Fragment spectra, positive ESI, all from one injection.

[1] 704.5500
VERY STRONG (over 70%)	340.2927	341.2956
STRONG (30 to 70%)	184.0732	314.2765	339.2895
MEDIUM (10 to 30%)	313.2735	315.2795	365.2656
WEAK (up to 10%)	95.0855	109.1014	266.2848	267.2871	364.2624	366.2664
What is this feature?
By mass alone: 109.1014 C8H13+, 95.0855 C7H11+. Observed at 3494 s.

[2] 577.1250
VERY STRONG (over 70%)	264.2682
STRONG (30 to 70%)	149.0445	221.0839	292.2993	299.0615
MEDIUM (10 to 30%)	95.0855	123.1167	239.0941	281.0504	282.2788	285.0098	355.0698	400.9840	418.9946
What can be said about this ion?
By mass alone: 123.1167 C9H15+, 95.0855 C7H11+. Observed at 3558 s.

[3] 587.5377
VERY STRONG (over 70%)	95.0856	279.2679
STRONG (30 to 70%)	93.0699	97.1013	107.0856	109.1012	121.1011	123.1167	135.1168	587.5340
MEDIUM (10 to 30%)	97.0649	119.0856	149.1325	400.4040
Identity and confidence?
Fragments: 279.2679 C19H35O+, 135.1168 C10H15+, 121.1011 C9H13+, 109.1012 C8H13+, 97.1013 C7H13+, 95.0856 C7H11+. Best ion formula, uncertain: C39H71O3+. (p = 0.71). Observed at 3551 s.

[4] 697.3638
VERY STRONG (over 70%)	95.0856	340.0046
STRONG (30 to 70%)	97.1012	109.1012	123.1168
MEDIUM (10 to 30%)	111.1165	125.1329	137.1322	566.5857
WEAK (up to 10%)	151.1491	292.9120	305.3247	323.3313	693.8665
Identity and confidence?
By mass alone: 109.1012 C8H13+, 97.1012 C7H13+, 95.0856 C7H11+. Observed at 3601 s.

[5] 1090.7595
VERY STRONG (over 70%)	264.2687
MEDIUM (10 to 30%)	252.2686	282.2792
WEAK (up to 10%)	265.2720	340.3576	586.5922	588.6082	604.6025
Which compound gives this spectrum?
Peaks explained: 282.2792 C18H36NO+, 264.2687 C18H34N+. [M+H-H2O]+ of C58H109NO18; a weak lead is CCCCCCCCCCCCCC=CC(O)C(COC1OC(COC2OC(CO)C(OC3OC(CO)C(O)C(O)C3O)C(O)C2O)C(O)C(O)C1O)NC(=O)CCCCCCCCCCCCCCCCCCCCC or something close to it. (p = 0.53). Observed at 3595 s.
Chance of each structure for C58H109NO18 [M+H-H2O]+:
  CCCCCCCCCCCCCC=CC(O)C(COC1OC(CO)C(OC2OC(CO)C(OC3OC(CO)C(O)C(O)C3O)C(O)C2O)C(O)C1O)NC(=O)CCCCCCCCCCCCCCCCCCCCC: 5%
  CCCCCCCCCCCCCC=CC(O)C(COC1OC(COC2OC(CO)C(OC3OC(CO)C(O)C(O)C3O)C(O)C2O)C(O)C(O)C1O)NC(=O)CCCCCCCCCCCCCCCCCCCCC: 5%
  something else: 90%

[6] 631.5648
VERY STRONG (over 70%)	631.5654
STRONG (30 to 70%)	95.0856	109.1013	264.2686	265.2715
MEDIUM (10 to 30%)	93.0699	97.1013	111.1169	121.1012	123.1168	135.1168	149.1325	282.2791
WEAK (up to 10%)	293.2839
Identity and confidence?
Best ion formula, uncertain: C41H75O4+. A better scan would help confirm this. (p = 0.79). Observed at 3601 s.

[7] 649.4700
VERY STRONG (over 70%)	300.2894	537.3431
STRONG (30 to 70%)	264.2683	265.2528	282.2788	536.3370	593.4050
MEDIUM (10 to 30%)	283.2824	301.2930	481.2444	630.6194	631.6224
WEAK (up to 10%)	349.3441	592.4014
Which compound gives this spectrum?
No annotation. Observed at 3520 s.

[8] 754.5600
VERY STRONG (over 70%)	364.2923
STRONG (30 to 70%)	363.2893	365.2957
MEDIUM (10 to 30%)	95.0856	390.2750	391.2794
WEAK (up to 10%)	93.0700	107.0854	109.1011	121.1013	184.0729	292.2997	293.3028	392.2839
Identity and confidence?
By mass alone: 109.1011 C8H13+, 95.0856 C7H11+. Observed at 3465 s.

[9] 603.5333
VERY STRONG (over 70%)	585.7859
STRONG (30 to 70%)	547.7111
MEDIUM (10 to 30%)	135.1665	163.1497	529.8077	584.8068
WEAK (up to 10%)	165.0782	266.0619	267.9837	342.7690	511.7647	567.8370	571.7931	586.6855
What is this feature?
Composition C39H71O4+; not identified further. A better scan would help confirm this. Observed at 3480 s.

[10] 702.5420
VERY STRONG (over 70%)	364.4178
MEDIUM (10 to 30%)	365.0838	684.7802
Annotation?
Best ion formula, uncertain: C39H77NO7P+. Some main peaks are unassigned, so the spectrum may be mixed. Observed at 3549 s.

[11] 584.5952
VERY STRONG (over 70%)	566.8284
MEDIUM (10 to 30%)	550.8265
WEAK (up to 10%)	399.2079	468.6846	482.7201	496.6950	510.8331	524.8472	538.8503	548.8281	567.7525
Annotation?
Reads as inorganic or metal-containing ion. (p = 0.65). Observed at 3532 s.

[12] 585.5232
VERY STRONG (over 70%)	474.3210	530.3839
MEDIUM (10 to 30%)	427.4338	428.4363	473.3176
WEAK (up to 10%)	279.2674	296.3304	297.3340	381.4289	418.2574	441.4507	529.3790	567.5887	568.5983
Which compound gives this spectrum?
Best ion formula, uncertain: C39H69O3+. This ion alone may not settle the call. Some main peaks are unassigned, so the spectrum may be mixed. Observed at 3491 s.

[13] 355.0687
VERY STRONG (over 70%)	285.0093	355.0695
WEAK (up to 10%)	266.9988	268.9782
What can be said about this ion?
Reads as siloxane background ion. (p = 0.95). Observed at 3561 s.

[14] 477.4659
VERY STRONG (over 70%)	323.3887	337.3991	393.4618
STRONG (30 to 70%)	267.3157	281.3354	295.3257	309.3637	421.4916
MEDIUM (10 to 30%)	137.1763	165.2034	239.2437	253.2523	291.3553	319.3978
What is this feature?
Composition C32H61O2+; not identified further. A better scan would help confirm this. Some main peaks are unassigned, so the spectrum may be mixed. Observed at 3460 s.

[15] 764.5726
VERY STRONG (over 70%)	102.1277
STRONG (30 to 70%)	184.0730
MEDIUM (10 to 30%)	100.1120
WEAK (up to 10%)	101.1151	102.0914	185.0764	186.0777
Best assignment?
By mass alone: 102.1277 C6H16N+, 100.1120 C6H14N+. Observed at 3592 s.

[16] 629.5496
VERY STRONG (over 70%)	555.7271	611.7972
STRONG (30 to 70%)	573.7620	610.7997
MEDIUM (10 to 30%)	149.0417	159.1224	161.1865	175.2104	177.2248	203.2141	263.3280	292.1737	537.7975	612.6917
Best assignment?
Composition C41H73O4+; not identified further. A better scan would help confirm this. Observed at 3466 s.

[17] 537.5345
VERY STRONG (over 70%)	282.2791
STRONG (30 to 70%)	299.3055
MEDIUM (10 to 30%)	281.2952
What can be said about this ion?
Main product ions: 299.3055 C18H39N2O+, 282.2791 C18H36NO+, 281.2952 C18H37N2+. Likely N-[2-(hexadecanoylamino)ethyl]hexadecanamide, CCCCCCCCCCCCCCCC(=O)NCCNC(=O)CCCCCCCCCCCCCCC or a close isomer (C34H68N2O2, [M+H]+). (p = 0.73). Observed at 3483 s.
Chance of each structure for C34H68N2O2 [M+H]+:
  N-[2-(hexadecanoylamino)ethyl]hexadecanamide, CCCCCCCCCCCCCCCC(=O)NCCNC(=O)CCCCCCCCCCCCCCC: 73%
  2-hexyl-N-[2-(2-hexyldecanoylamino)ethyl]decanamide, CCCCCCCCC(CCCCCC)C(=O)NCCNC(=O)C(CCCCCC)CCCCCCCC: 4%
  something else: 23%

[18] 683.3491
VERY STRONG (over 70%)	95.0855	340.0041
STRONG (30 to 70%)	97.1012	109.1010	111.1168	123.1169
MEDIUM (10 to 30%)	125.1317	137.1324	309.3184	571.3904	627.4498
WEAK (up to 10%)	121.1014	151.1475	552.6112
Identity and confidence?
By mass alone: 109.1010 C8H13+, 97.1012 C7H13+, 95.0855 C7H11+. Observed at 3519 s.

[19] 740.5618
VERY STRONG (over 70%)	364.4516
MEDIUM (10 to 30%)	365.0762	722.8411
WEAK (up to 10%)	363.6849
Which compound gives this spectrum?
Composition C42H79NO7P+; not identified further. A better scan would help confirm this. Some main peaks are unassigned, so the spectrum may be mixed. Observed at 3524 s.

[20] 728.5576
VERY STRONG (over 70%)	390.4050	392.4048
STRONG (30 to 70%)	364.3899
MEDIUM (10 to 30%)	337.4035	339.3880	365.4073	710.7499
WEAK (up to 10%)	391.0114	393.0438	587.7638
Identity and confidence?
Composition C41H79NO7P+; not identified further. A better scan would help confirm this. Some main peaks are unassigned, so the spectrum may be mixed. Observed at 3587 s.

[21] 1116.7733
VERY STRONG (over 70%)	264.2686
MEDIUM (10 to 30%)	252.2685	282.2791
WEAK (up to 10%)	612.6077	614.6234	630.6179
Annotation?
Assigned ions: 630.6179 C42H80NO2+, 282.2791 C18H36NO+, 264.2686 C18H34N+, 252.2685 C17H34N+. [M+H-H2O]+ of C60H111NO18; a weak lead is iGb3Cer d18:1/24:1, CCCCCCCCC=CCCCCCCCCCCCCCC(=O)NC(COC1OC(CO)C(OC2OC(CO)C(O)C(OC3OC(CO)C(O)C(O)C3O)C2O)C(O)C1O)C(O)C=CCCCCCCCCCCCCC or something close to it. (p = 0.51). Observed at 3588 s.

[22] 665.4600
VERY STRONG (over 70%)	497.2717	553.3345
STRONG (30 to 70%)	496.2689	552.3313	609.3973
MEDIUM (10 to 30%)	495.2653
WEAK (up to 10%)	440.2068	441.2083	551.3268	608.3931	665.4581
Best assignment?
Mass differences fit C4H8 to 609.3973. Best ion formula, uncertain: C42H64O4P+. The selected precursor is its M+2 isotope peak. Observed at 3563 s.

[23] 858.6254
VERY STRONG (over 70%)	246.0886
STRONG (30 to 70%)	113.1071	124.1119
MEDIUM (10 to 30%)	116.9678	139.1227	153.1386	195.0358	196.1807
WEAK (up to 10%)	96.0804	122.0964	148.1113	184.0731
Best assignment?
By mass alone: 139.1227 C8H15N2+, 124.1119 C8H14N+, 113.1071 C6H13N2+. Observed at 3563 s.

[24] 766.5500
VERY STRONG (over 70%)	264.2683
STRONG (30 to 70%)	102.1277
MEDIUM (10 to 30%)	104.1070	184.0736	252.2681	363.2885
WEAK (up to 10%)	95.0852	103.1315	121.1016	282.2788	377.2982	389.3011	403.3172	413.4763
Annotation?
By mass alone: 104.1070 C5H14NO+, 102.1277 C6H16N+, 95.0852 C7H11+. Possible markers: 104.1070 (choline). Observed at 3596 s.

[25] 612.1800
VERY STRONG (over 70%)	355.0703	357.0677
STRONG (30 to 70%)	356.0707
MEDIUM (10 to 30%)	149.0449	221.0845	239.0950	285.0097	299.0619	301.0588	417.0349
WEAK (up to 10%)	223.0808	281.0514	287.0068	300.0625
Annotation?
Reads as siloxane background ion. A better scan would help confirm this. (p = 0.92). Observed at 3552 s.

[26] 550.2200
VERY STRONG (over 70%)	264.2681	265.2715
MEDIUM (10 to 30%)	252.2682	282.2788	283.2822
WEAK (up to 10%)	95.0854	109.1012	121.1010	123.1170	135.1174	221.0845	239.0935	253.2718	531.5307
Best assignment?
By mass alone: 109.1012 C8H13+, 95.0854 C7H11+. Observed at 3573 s.

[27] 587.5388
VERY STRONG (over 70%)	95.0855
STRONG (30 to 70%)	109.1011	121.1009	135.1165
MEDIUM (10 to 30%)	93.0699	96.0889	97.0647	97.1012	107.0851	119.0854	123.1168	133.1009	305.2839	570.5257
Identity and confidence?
Peaks explained: 121.1009 C9H13+, 109.1011 C8H13+, 95.0855 C7H11+. Best ion formula, uncertain: C39H71O3+. (p = 0.71). Observed at 3517 s.

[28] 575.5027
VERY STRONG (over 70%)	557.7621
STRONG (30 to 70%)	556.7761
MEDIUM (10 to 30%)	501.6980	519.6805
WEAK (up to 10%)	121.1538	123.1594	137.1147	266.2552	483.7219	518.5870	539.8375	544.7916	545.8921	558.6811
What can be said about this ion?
Reads as inorganic or metal-containing ion. (p = 0.65). Observed at 3602 s.

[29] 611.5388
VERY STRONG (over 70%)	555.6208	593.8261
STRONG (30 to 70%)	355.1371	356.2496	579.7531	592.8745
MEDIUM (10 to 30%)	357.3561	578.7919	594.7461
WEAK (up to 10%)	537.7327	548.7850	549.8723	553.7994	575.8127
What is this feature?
Reads as inorganic or metal-containing ion. (p = 0.65). Observed at 3477 s.

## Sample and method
Source: Homo sapiens
Instrument: LTQ Orbitrap Velos
Sample: treatment: mock infection; time: 36 h; material: primary human airway epithelial cells; method: lipidomics LC-MS/MS positive mode, HSS T3 column, LTQ Orbitrap Velos
Project: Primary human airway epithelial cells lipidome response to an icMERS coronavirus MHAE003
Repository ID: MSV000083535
